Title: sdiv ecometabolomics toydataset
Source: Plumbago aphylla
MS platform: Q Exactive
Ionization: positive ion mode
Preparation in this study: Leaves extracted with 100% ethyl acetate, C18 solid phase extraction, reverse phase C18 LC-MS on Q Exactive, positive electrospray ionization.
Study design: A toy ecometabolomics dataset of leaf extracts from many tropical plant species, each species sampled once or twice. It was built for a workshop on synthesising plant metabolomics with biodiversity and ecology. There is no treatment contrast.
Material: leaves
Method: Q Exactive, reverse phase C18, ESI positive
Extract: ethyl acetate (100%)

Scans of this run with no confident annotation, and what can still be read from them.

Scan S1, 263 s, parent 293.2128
67.0549   387 [C5H7+]; 79.0547   389 [C6H7+]; 81.0703   570 [C6H9+]; 91.0545   396 [C7H7+]; 93.0702   549 [C7H9+]; 95.0858   376 [C7H11+ (C11H18O3 lost)]; 105.0699   430 [C8H9+ (C10H20O3 lost)]; 107.0856   618 [C8H11+ (C10H18O3 lost)]; 275.1996   999; 293.2099   403 [C18H29O3+ precursor]
The ion is C18H29O3+. Class: Fatty Acyls. Estimated probability 1.00.

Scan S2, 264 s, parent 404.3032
67.0549   618 [C5H7+]; 79.0547   519 [C6H7+]; 81.0704   999 [C6H9+]; 93.0702   771 [C7H9+]; 95.0858   602 [C7H11+]; 107.0857   490 [C8H11+]; 149.1320   431 [C11H17+]; 261.2205   921 [C18H29O+ (C3H13NO5 lost)]; 269.1739   588; 353.2670   458
Ion C21H42NO6+, likely [M+NH4]+ of C21H38O6; structure open. This scan alone may not settle the call. Estimated probability 0.90.

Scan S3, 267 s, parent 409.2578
96.0190   54; 97.0272   88 [C3H6NaO2+]; 113.0219   40 [C3H6NaO3+]; 156.0401   193; 169.0482   149 [C6H10NaO4+]; 240.1346   81; 269.1369   82 [C12H22NaO5+ (C9H16O lost)]; 281.1376   999 [C13H22NaO5+ (C8H16O lost)]; 391.2484   121 [C21H36NaO5+ (H2O lost)]; 409.2580   573 [C21H38NaO6+ precursor]
Ion formula probably C21H38NaO6+. Estimated probability 0.67.
